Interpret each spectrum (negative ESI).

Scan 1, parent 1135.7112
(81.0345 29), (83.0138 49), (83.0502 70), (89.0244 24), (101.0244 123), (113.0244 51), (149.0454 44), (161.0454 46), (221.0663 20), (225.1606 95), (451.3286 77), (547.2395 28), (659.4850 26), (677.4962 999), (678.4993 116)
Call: Fragments with one fitting formula: 113.0244 C5H5O3-, 101.0244 C4H5O3-, 83.0502 C5H7O-. CE 27.5.

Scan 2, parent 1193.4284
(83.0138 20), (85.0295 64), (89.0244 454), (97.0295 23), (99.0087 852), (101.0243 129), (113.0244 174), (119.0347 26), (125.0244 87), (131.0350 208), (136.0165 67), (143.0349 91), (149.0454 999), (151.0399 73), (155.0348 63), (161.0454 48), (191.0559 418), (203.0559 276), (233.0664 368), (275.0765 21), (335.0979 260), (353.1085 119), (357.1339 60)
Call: Fragments with one fitting formula: 125.0244 C6H5O3-, 113.0244 C5H5O3-, 101.0243 C4H5O3-, 99.0087 C4H3O3-, 89.0244 C3H5O3-, 85.0295 C4H5O2-. CE 27.5.

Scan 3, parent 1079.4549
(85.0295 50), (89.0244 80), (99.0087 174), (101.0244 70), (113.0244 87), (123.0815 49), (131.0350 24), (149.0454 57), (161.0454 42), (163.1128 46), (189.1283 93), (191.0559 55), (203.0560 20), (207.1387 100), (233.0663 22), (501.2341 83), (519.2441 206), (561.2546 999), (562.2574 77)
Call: Fragments with one fitting formula: 113.0244 C5H5O3-, 101.0244 C4H5O3-, 99.0087 C4H3O3-, 89.0244 C3H5O3-. CE 27.5.

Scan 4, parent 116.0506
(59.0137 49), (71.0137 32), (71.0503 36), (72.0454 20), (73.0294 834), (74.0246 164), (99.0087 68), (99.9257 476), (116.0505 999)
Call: No confident match or formula. CE 27.5.

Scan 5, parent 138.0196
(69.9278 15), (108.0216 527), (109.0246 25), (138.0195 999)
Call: Formula candidates: C6H4NO3- 0.86. If right, neutral C6H5NO3, [M-H]-. CE 27.5.

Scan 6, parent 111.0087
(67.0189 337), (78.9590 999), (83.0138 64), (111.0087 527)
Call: Ion C5H3O3-, likely [M-H]- of C5H4O3; structure open. Much of the strong signal is not assigned to this ion. CE 27.5.

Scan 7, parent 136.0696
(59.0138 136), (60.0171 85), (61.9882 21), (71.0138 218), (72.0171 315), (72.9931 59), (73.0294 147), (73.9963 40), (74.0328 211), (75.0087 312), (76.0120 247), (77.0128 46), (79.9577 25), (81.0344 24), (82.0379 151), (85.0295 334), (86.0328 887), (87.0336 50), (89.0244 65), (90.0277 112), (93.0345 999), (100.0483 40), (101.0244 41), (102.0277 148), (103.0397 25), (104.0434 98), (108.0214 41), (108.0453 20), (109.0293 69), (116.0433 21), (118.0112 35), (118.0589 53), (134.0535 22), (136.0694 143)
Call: Losses from the precursor: C2H6O to 90.0277, 3 H2O to 82.0379. CE 27.5.

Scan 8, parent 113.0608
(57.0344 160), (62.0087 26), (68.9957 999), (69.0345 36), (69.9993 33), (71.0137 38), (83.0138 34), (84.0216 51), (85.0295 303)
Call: Ion formula C6H9O2-; adduct and structure open. Much of the strong signal is not assigned to this ion. CE 27.5.

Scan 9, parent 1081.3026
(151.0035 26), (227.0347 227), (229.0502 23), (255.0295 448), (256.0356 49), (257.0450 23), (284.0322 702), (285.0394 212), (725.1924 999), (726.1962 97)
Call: Ion C48H57O28-, likely [M+HCOO]- of C47H56O26; structure open. CE 27.5.

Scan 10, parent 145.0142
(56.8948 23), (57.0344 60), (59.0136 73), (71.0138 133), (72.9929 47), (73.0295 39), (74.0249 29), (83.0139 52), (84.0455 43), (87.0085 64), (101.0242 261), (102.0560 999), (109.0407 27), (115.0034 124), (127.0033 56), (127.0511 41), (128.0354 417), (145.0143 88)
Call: Ion formula C5H5O5-; adduct and structure open. Much of the strong signal is not assigned to this ion. CE 27.5.

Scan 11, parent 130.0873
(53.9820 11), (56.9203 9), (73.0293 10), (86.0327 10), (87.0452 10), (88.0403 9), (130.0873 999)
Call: Ion C6H12NO2-, likely [M-H]- of C6H13NO2; structure open. CE 27.5.

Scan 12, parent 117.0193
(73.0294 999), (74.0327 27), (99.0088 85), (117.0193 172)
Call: Likely Succinic acid, O=C(O)CCC(=O)O (C4H6O4, [M-H]-). Estimated probability 0.73. CE 27.5.
Peaks: m/z 73.0294 C3H5O2- loss of CO2; m/z 99.0088 C4H3O3- loss of H2O; m/z 117.0193 precursor
Ranked candidates for C4H6O4 [M-H]-: Succinic acid, O=C(O)CCC(=O)O 73%; none of these 27%

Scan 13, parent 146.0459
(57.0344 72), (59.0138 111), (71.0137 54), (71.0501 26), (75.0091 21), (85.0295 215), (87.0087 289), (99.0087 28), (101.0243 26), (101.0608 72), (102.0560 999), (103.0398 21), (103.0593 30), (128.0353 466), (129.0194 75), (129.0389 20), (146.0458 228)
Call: Likely glutamic acid, NC(CCC(=O)O)C(=O)O (C5H9NO4, [M-H]-). Estimated probability 0.86. CE 27.5.
Peaks: m/z 57.0344 C3H5O- loss of C2H3NO3; m/z 59.0138 C2H3O2- acetate or sugar cross-ring ion; m/z 71.0137 C3H3O2- loss of C2H5NO2; m/z 85.0295 C4H5O2- loss of CH3NO2; m/z 87.0087 C3H3O3- loss of C2H5NO; m/z 102.0560 C4H8NO2- loss of CO2; m/z 128.0353 C5H6NO3- loss of H2O; m/z 129.0194 C5H5O4- loss of NH3; m/z 146.0458 precursor
Ranked candidates for C5H9NO4 [M-H]-: glutamic acid, NC(CCC(=O)O)C(=O)O 86%; none of these 14%

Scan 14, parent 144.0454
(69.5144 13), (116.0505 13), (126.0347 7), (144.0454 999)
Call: Ion C9H6NO-, likely [M-H]- of C9H7NO; structure open. Estimated probability 0.99. CE 27.5.
Peaks: m/z 116.0505 C8H6N- loss of CO; m/z 144.0454 precursor
Ranked candidates for C9H7NO [M-H]-: Indole-3-carboxaldehyde, O=Cc1c[nH]c2ccccc12 32%; none of these 68%

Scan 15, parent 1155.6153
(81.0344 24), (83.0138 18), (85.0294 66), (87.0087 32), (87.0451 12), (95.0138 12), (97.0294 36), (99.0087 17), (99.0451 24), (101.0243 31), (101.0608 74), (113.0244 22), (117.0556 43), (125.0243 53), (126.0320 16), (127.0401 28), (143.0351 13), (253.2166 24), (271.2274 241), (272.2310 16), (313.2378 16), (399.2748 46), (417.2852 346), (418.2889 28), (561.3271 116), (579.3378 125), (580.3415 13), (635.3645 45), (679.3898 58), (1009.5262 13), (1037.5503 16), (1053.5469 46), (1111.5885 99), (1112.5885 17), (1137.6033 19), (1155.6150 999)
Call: Fragments with one fitting formula: 127.0401 C6H7O3-, 117.0556 C5H9O3-, 113.0244 C5H5O3-, 101.0608 C5H9O2-, 101.0243 C4H5O3-, 99.0451 C5H7O2-, 97.0294 C5H5O2-, 87.0087 C3H3O3-, 85.0294 C4H5O2-, 83.0138 C4H3O2-, 81.0344 C5H5O-. CE 27.5.

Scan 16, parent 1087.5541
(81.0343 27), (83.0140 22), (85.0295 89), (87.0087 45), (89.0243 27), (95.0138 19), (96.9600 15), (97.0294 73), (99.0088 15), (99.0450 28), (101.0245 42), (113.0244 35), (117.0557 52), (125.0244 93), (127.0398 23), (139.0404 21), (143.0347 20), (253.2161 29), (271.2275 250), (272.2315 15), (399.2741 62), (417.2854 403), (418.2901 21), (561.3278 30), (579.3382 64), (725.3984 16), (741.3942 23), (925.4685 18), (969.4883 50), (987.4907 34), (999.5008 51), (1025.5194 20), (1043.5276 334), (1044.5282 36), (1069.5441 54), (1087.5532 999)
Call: Tentative composition C50H87O25-. Estimated probability 0.87. CE 27.5.
Peaks: m/z 81.0343 C5H5O-; m/z 83.0140 C4H3O2-; m/z 85.0295 C4H5O2-; m/z 87.0087 C3H3O3-; m/z 89.0243 C3H5O3-; m/z 95.0138 C5H3O2-; m/z 97.0294 C5H5O2-; m/z 99.0450 C5H7O2-; m/z 101.0245 C4H5O3-; m/z 113.0244 C5H5O3-; m/z 117.0557 C5H9O3-; m/z 125.0244 C6H5O3-; m/z 127.0398 C6H7O3-; m/z 139.0404 C7H7O3-; m/z 143.0347 C6H7O4-; m/z 417.2854 C22H41O7-; m/z 741.3942 C34H61O17-; m/z 925.4685 C43H73O21-; m/z 999.5008 C46H79O23- loss of C4H8O2; m/z 1025.5194 C48H81O23- loss of C2H6O2; m/z 1043.5276 C48H83O24- loss of C2H4O; m/z 1069.5441 C50H85O24- loss of H2O; m/z 1087.5532 precursor
Ranked candidates for C50H88O25 [M-H]-: CCCCCC(CCCCCCCCCC(=O)O)OC1OC(COC2OC(C)C(O)C(O)C2OC(=O)C(C)C(C)O)C(O)C(O)C1OC1OC(CO)C(OC2OC(C)C(O)C(OC(=O)C(C)C(C)O)C2O)C(O)C1O 38%; none of these 62%

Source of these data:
Source given for the study: Calystegia hederacea
Acquired on: Q Exactive
Study: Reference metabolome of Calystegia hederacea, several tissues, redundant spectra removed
